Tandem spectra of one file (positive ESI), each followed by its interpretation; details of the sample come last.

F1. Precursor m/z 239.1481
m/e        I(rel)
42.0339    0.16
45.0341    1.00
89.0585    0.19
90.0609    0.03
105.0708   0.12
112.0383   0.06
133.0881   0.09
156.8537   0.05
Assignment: [M+H]+ of C10H22O6; a weak lead is pentaethylene glycol, OCCOCCOCCOCCOCCO or something close to it. The call may need more than this one scan.
Peak assignments: m/z 89.0585 C4H9O2+ (C6H14O4 lost); m/z 45.0341 C2H5O+ (C8H18O5 lost)
Ranked candidates for C10H22O6 [M+H]+: pentaethylene glycol, OCCOCCOCCOCCOCCO: 46%; other: 54%

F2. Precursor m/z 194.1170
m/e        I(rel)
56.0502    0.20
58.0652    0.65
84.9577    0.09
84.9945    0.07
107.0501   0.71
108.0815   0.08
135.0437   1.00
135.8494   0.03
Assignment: Tentatively (4-carboxyphenyl)methyl-trimethylazanium, C[N+](C)(C)Cc1ccc(C(=O)O)cc1 (C11H16NO2, [M]+).
Peak assignments: m/z 135.0437 C8H7O2+ (C3H9N lost); m/z 108.0815 C7H10N+ (C4H6O2 lost); m/z 58.0652 C3H8N+ (C8H8O2 lost); m/z 56.0502 C3H6N+ (C8H10O2 lost)
Ranked candidates for C11H16NO2 [M]+: (4-carboxyphenyl)methyl-trimethylazanium, C[N+](C)(C)Cc1ccc(C(=O)O)cc1: 55%; (3-carboxyphenyl)methyl-trimethylazanium, C[N+](C)(C)Cc1cccc(C(=O)O)c1: 6%; other: 39%

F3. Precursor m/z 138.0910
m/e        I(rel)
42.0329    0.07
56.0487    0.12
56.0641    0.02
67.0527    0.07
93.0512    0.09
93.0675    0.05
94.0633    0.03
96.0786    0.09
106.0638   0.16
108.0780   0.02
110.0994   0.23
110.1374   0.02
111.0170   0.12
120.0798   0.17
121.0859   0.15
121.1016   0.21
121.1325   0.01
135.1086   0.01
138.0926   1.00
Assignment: C8H12NO+; most likely C8H11NO as [M+H]+. No structure assigned.

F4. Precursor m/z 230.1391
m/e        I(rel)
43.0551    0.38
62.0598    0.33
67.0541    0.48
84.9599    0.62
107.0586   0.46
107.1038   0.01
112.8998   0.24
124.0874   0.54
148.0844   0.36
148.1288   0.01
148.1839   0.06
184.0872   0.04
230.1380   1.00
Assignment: By mass alone: 67.0541 C5H7+, 62.0598 C2H8NO+, 43.0551 C3H7+.

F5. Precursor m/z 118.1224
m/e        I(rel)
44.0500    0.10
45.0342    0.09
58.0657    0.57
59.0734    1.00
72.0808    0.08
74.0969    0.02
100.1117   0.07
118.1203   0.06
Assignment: Likely N,N-Diethylethanolamine, CCN(CC)CCO (C6H15NO, [M+H]+). Likely class: Organonitrogen compounds.
Peak assignments: m/z 100.1117 C6H14N+ (H2O lost); m/z 72.0808 C4H10N+ (C2H6O lost); m/z 58.0657 C3H8N+ (C3H8O lost); m/z 45.0342 C2H5O+ (C4H11N lost); m/z 44.0500 C2H6N+ (C4H10O lost)
Ranked candidates for C6H15NO [M+H]+: N,N-Diethylethanolamine, CCN(CC)CCO: 85%; other: 15%

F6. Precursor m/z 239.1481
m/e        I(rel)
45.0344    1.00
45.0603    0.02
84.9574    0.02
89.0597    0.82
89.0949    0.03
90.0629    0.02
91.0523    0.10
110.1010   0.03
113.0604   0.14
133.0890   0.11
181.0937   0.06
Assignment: Tentatively pentaethylene glycol, OCCOCCOCCOCCOCCO (C10H22O6, [M+H]+). Likely class: Organooxygen compounds.
Peak assignments: m/z 113.0604 C6H9O2+ (C4H14O4 lost); m/z 89.0597 C4H9O2+ (C6H14O4 lost); m/z 45.0344 C2H5O+ (C8H18O5 lost)
Ranked candidates for C10H22O6 [M+H]+: pentaethylene glycol, OCCOCCOCCOCCOCCO: 65%; other: 35%

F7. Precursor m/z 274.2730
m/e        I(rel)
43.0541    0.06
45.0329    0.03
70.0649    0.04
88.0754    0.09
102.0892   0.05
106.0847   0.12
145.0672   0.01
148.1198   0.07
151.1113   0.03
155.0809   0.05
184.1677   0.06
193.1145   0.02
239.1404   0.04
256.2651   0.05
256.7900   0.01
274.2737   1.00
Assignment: Composition C16H36NO2+; not identified further.

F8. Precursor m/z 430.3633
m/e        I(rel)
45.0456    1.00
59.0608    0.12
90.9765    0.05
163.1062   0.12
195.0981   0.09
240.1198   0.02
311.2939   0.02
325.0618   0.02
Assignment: By mass alone: 59.0608 C2H7N2+. Formula candidates: C23H48N3O4+ (57% of fragment height).

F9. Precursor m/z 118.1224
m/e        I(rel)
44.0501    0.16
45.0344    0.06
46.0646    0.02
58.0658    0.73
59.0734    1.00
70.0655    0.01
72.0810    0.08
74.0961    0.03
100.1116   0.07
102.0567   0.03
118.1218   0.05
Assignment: Likely N,N-Diethylethanolamine, CCN(CC)CCO (C6H15NO, [M+H]+). Likely class: Organonitrogen compounds.
Peak assignments: m/z 118.1218 C6H16NO+ precursor; m/z 100.1116 C6H14N+ (H2O lost); m/z 72.0810 C4H10N+ (C2H6O lost); m/z 58.0658 C3H8N+ (C3H8O lost); m/z 45.0344 C2H5O+ (C4H11N lost); m/z 44.0501 C2H6N+ (C4H10O lost)
Ranked candidates for C6H15NO [M+H]+: N,N-Diethylethanolamine, CCN(CC)CCO: 80%; other: 20%

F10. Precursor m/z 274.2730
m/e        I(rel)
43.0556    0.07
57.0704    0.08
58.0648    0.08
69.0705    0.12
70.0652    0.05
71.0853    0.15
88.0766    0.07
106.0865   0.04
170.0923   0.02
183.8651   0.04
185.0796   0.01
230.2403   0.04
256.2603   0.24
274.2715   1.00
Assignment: Composition C16H36NO2+; not identified further. Likely class: Fatty Acyls.
Peak assignments: m/z 274.2715 C16H36NO2+ precursor; m/z 71.0853 C5H11+; m/z 69.0705 C5H9+; m/z 57.0704 C4H9+

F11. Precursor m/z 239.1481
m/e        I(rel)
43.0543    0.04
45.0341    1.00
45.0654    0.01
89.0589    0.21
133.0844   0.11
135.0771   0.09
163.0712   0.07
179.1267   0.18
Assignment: Tentatively pentaethylene glycol, OCCOCCOCCOCCOCCO (C10H22O6, [M+H]+). Likely class: Organooxygen compounds.
Peak assignments: m/z 179.1267 C8H19O4+ (C2H4O2 lost); m/z 89.0589 C4H9O2+ (C6H14O4 lost); m/z 45.0341 C2H5O+ (C8H18O5 lost); m/z 43.0543 C3H7+ (C7H16O6 lost)
Ranked candidates for C10H22O6 [M+H]+: pentaethylene glycol, OCCOCCOCCOCCOCCO: 64%; other: 36%

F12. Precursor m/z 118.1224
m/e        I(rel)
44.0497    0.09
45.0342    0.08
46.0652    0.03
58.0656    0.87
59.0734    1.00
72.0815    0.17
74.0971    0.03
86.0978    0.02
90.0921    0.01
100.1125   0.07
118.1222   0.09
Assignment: Likely N,N-Diethylethanolamine, CCN(CC)CCO (C6H15NO, [M+H]+). Likely class: Organonitrogen compounds.
Peak assignments: m/z 118.1222 C6H16NO+ precursor; m/z 100.1125 C6H14N+ (H2O lost); m/z 72.0815 C4H10N+ (C2H6O lost); m/z 58.0656 C3H8N+ (C3H8O lost); m/z 45.0342 C2H5O+ (C4H11N lost); m/z 44.0497 C2H6N+ (C4H10O lost)
Ranked candidates for C6H15NO [M+H]+: N,N-Diethylethanolamine, CCN(CC)CCO: 80%; other: 20%

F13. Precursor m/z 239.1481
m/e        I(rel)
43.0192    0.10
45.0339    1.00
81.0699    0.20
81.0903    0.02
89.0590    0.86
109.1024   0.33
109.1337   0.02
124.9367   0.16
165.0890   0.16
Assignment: Likely pentaethylene glycol, OCCOCCOCCOCCOCCO (C10H22O6, [M+H]+). Likely class: Organooxygen compounds.
Peak assignments: m/z 89.0590 C4H9O2+ (C6H14O4 lost); m/z 81.0699 C6H9+ (C4H14O6 lost); m/z 45.0339 C2H5O+ (C8H18O5 lost)
Ranked candidates for C10H22O6 [M+H]+: pentaethylene glycol, OCCOCCOCCOCCOCCO: 77%; other: 23%

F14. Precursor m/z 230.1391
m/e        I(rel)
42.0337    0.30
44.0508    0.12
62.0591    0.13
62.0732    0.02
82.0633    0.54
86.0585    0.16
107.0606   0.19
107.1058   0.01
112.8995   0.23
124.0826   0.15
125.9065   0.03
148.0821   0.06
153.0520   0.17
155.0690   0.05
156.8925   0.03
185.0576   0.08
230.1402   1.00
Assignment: Ion formula probably C12H16N5+. The call may need more than this one scan.

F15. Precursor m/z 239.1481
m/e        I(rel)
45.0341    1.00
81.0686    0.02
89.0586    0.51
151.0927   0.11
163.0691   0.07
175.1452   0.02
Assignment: Tentatively pentaethylene glycol, OCCOCCOCCOCCOCCO (C10H22O6, [M+H]+). Likely class: Organooxygen compounds.
Peak assignments: m/z 89.0586 C4H9O2+ (C6H14O4 lost); m/z 45.0341 C2H5O+ (C8H18O5 lost)
Ranked candidates for C10H22O6 [M+H]+: pentaethylene glycol, OCCOCCOCCOCCOCCO: 65%; other: 35%

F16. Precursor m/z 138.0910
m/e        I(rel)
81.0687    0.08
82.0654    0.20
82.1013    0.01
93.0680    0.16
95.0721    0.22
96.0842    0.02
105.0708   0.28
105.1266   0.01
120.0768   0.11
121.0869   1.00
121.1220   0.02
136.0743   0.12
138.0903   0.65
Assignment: Ion formula probably C8H12NO+. The call may need more than this one scan.

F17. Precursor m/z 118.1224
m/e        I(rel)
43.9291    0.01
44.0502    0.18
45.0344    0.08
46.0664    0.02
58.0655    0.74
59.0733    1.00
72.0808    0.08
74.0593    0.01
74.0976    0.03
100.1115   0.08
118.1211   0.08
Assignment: Likely N,N-Diethylethanolamine, CCN(CC)CCO (C6H15NO, [M+H]+). Likely class: Organonitrogen compounds.
Peak assignments: m/z 118.1211 C6H16NO+ precursor; m/z 100.1115 C6H14N+ (H2O lost); m/z 72.0808 C4H10N+ (C2H6O lost); m/z 58.0655 C3H8N+ (C3H8O lost); m/z 45.0344 C2H5O+ (C4H11N lost); m/z 44.0502 C2H6N+ (C4H10O lost)
Ranked candidates for C6H15NO [M+H]+: N,N-Diethylethanolamine, CCN(CC)CCO: 80%; other: 20%

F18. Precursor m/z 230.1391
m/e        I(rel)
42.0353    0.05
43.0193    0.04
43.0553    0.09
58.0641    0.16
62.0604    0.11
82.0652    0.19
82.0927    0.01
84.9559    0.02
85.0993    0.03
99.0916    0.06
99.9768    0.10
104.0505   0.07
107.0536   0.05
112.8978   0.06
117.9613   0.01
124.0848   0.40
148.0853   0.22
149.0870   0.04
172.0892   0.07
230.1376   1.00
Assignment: By mass alone: 99.0916 C5H11N2+, 82.0652 C5H8N+, 62.0604 C2H8NO+, 58.0641 C3H8N+, 43.0553 C3H7+.

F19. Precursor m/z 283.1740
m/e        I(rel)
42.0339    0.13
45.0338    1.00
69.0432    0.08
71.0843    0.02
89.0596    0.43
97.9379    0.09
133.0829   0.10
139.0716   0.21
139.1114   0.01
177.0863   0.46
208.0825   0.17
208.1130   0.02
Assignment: Tentatively Hexaethylene glycol, OCCOCCOCCOCCOCCOCCO (C12H26O7, [M+H]+). The call may need more than this one scan.
Peak assignments: m/z 89.0596 C4H9O2+ (C8H18O5 lost); m/z 45.0338 C2H5O+
Ranked candidates for C12H26O7 [M+H]+: Hexaethylene glycol, OCCOCCOCCOCCOCCOCCO: 65%; other: 35%

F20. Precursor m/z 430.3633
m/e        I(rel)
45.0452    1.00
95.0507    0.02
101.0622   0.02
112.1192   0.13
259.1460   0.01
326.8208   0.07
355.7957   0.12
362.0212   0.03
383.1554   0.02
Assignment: Formula candidates: C23H48N3O4+ (37% of fragment height).

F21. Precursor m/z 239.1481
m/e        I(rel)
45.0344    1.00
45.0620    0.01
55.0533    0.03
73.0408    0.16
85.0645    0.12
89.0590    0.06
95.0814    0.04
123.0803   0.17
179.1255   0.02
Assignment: Likely pentaethylene glycol, OCCOCCOCCOCCOCCO (C10H22O6, [M+H]+). Likely class: Organooxygen compounds.
Peak assignments: m/z 123.0803 C8H11O+ (C2H12O5 lost); m/z 89.0590 C4H9O2+ (C6H14O4 lost); m/z 85.0645 C5H9O+ (C5H14O5 lost); m/z 45.0344 C2H5O+ (C8H18O5 lost)
Ranked candidates for C10H22O6 [M+H]+: pentaethylene glycol, OCCOCCOCCOCCOCCO: 72%; other: 28%

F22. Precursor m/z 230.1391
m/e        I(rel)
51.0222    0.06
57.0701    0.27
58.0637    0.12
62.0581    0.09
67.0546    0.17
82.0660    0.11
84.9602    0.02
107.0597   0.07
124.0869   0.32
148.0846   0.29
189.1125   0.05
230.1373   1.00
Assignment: By mass alone: 107.0597 C6H7N2+, 82.0660 C5H8N+, 67.0546 C5H7+, 57.0701 C4H9+.

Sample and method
Organism: Homo sapiens
Instrument: 6545 Q-TOF LC/MS
Data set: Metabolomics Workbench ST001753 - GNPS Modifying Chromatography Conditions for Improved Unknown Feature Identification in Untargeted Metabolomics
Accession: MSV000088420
